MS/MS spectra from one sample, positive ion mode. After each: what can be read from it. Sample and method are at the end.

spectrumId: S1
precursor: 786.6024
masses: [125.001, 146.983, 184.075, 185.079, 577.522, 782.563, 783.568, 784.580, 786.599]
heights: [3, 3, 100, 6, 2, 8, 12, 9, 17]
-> Ion formula C44H85NO8P+; adduct and structure open. Class: Glycerophospholipids. This scan alone may not settle the call. Confidence 0.91. RT = 8.7 min.
Peaks:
184.075 C5H15NO4P+
786.599 precursor

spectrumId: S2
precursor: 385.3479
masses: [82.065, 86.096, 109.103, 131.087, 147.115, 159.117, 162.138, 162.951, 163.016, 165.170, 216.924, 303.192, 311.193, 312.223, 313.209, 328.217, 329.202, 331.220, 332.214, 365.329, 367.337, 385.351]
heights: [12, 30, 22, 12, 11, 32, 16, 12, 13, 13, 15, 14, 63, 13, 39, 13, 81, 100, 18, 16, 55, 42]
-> Small ions: 131.087 C10H11+, 109.103 C8H13+, 86.096 C5H12N+. Commonly read as 86.096 (leucine or isoleucine immonium), though other structures fit. RT = 7.9 min

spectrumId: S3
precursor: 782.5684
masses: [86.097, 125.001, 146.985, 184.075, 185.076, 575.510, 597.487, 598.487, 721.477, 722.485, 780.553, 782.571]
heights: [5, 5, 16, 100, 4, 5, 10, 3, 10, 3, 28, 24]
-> Best ion formula, uncertain: C44H81NO8P+. Class: Glycerophospholipids. Confidence 0.70. RT = 8.2 min.
Peaks:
86.097 C5H12N+
125.001 C2H6O4P+
146.985 C4H4O4P+
184.075 C5H15NO4P+
575.510 C37H67O4+
782.571 precursor

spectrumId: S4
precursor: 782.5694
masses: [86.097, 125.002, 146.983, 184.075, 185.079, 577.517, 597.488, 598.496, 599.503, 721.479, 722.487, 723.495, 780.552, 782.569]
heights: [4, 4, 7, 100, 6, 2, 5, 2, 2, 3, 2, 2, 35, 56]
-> Best ion formula, uncertain: C44H81NO8P+. Confidence 0.70. RT = 7.9 min.
Peaks:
86.097 C5H12N+
184.075 C5H15NO4P+
782.569 precursor

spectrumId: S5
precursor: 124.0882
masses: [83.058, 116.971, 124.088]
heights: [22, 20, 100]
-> Ion formula C6H10N3+; adduct and structure open. This scan alone may not settle the call. RT = 8.2 min

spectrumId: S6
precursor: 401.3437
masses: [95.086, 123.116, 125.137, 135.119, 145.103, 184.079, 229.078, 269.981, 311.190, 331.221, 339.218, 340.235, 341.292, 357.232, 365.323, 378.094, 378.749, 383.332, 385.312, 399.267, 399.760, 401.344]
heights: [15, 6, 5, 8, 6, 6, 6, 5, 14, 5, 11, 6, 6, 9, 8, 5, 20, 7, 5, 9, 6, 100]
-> Best ion formula, uncertain: C27H45O2+. This scan alone may not settle the call. RT = 8.3 min

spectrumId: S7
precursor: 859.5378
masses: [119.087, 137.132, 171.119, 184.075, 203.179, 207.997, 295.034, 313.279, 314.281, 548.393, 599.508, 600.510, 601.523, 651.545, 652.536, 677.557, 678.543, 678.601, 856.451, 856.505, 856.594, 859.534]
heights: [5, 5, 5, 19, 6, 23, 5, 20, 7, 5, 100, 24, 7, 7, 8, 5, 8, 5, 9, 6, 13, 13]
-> Likely the lipid PI 36:4 (C45H79O13P, [M+H]+). Confidence 0.74. RT = 8.5 min.
Peaks:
119.087 C9H11+
171.119 C13H15+
203.179 C15H23+
599.508 C39H67O4+
601.523 C39H69O4+
859.534 precursor

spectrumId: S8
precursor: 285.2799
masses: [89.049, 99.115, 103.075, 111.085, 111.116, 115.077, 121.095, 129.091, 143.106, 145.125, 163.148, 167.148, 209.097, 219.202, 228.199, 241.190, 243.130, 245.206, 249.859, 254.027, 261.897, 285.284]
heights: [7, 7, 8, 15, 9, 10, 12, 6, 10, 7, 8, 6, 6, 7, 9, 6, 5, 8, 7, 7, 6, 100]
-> Best ion formula, uncertain: C18H37O2+. This scan alone may not settle the call. RT = 8.6 min

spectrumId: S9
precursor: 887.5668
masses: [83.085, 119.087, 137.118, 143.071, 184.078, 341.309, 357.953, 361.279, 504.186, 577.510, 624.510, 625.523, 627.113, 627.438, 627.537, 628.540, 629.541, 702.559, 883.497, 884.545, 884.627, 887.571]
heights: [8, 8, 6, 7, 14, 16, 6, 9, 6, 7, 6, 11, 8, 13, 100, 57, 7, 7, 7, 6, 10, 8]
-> Likely the lipid PI 38:4 (C47H83O13P, [M+H]+). Confidence 0.74. RT = 8.4 min.
Peaks:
83.085 C6H11+
119.087 C9H11+
143.071 C7H11O3+
341.309 C21H41O3+
361.279 C23H37O3+
887.571 precursor

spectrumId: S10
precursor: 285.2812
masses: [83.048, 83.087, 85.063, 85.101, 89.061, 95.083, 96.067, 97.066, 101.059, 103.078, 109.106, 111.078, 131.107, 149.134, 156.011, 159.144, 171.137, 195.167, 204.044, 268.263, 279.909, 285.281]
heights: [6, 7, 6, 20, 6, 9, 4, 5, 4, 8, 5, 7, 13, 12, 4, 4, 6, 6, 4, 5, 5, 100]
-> Best ion formula, uncertain: C18H37O2+. RT = 8.6 min

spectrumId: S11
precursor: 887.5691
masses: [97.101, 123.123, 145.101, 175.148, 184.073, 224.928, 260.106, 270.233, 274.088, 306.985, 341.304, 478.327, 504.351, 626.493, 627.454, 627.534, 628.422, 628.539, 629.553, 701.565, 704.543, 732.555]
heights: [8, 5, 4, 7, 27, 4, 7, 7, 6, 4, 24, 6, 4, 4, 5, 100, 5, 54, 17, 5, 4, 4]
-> Likely the lipid PI 38:4 (C47H83O13P, [M+H]+). Confidence 0.74. RT = 8.5 min.
Peaks:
97.101 C7H13+
145.101 C11H13+
175.148 C13H19+
306.985 C9H8O10P+
627.454 C35H63O9+
629.553 C41H73O4+

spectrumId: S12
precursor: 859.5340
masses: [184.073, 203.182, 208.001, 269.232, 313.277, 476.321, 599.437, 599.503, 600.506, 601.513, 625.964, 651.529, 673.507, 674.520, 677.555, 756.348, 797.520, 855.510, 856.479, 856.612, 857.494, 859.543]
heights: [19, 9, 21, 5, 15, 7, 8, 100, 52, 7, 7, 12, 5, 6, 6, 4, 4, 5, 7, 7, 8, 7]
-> Ion C45H80O13P+, likely [M+H]+ of C45H79O13P; structure open. Class: Glycerophospholipids. Confidence 0.74. RT = 8.4 min.
Peaks:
203.182 C15H23+
313.277 C19H37O3+
859.543 precursor

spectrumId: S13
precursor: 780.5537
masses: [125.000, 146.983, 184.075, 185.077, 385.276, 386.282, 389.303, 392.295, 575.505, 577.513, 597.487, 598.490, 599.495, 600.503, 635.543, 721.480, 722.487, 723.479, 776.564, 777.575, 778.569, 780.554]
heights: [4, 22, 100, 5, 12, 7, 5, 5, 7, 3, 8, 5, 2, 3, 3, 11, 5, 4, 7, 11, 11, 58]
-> Best ion formula, uncertain: C42H80NNaO8P+. Class: Glycerophospholipids. Confidence 0.62. RT = 8.3 min.
Peaks:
146.983 C2H5NaO4P+
721.480 C39H71NaO8P+
780.554 precursor

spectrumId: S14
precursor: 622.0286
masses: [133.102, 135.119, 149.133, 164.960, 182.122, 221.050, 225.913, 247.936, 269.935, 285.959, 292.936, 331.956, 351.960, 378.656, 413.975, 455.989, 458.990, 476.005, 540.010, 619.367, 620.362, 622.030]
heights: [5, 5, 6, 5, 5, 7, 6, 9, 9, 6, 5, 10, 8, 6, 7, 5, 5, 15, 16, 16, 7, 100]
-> Small ions: 135.119 C10H15+, 133.102 C10H13+. RT = 8.7 min

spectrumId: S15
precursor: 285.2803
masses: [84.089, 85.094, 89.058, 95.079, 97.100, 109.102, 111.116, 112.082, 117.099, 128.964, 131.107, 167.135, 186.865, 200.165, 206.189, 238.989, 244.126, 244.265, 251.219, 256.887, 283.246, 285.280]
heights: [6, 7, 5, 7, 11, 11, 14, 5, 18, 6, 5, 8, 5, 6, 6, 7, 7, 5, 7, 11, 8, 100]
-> Best ion formula, uncertain: C18H37O2+. This scan alone may not settle the call. RT = 8.6 min

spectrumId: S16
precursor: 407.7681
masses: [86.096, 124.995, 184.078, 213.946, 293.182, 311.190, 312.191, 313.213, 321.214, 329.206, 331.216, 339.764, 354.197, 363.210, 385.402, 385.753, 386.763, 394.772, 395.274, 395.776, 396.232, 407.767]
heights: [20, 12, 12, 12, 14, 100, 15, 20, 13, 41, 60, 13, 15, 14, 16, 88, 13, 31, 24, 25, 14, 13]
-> Small ions: 86.096 C5H12N+. Commonly read as 86.096 (leucine or isoleucine immonium), though other structures fit. RT = 8.0 min

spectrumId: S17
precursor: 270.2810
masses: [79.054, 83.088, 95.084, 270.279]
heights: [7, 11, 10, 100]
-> Best ion formula, uncertain: C17H36NO+. This scan alone may not settle the call. RT = 8.4 min

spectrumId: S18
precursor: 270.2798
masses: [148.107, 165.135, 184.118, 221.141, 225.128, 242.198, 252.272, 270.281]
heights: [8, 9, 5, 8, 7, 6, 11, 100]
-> Best ion formula, uncertain: C17H36NO+. RT = 8.4 min

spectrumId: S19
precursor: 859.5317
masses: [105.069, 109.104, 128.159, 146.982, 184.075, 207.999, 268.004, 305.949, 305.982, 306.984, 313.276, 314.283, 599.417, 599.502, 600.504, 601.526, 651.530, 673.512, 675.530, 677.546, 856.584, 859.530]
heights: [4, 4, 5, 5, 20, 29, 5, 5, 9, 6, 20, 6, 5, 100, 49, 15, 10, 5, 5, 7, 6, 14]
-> Ion C45H80O13P+, likely [M+H]+ of C45H79O13P; structure open. Confidence 0.74. RT = 8.5 min.
Peaks:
105.069 C8H9+
313.276 C19H37O3+
601.526 C39H69O4+
675.530 C41H71O7+
677.546 C41H73O7+
859.530 precursor

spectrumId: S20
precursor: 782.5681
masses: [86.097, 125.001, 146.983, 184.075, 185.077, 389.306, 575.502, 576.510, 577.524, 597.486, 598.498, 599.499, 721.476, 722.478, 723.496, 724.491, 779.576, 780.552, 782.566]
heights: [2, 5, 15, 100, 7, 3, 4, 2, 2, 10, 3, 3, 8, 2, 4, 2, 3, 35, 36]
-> Best ion formula, uncertain: C44H81NO8P+. Class: Glycerophospholipids. Confidence 0.70. RT = 8.3 min.
Peaks:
125.001 C2H6O4P+
184.075 C5H15NO4P+
597.486 C32H70O7P+
782.566 precursor

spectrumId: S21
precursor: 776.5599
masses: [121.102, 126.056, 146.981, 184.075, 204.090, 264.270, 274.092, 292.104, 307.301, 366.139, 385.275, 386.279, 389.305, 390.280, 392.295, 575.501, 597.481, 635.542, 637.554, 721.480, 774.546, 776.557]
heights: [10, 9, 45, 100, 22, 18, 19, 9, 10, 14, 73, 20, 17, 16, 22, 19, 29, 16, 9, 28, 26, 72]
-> Best ion formula, uncertain: C45H79NO7P+. Class: Glycerophospholipids. Confidence 0.71. RT = 8.4 min.
Peaks:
121.102 C9H13+
126.056 C6H8NO2+
184.075 C5H15NO4P+
264.270 C18H34N+
307.301 C21H39O+
389.305 C25H41O3+
776.557 precursor

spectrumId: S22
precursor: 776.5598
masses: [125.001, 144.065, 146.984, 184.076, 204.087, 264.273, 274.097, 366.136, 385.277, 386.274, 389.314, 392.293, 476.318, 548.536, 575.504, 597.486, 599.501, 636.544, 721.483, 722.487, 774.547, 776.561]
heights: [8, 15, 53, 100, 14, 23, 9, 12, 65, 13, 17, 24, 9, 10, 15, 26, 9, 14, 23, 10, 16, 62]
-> Best ion formula, uncertain: C45H79NO7P+. This scan alone may not settle the call. Confidence 0.69. RT = 8.3 min.
Peaks:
125.001 C2H6O4P+
146.984 C4H4O4P+
264.273 C18H34N+
386.274 C24H36NO3+
392.293 C20H43NO4P+
476.318 C24H47NO6P+
776.561 precursor

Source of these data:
Organism or sample type: Mus musculus
MS platform: Bruker impact HD (Q-TOF)
Material: fetal brain
Time: embryonic day 17.5
Data set: Maternal and fetal metabolites during MIA (mouse) Streptomycin/control E17.5
Repository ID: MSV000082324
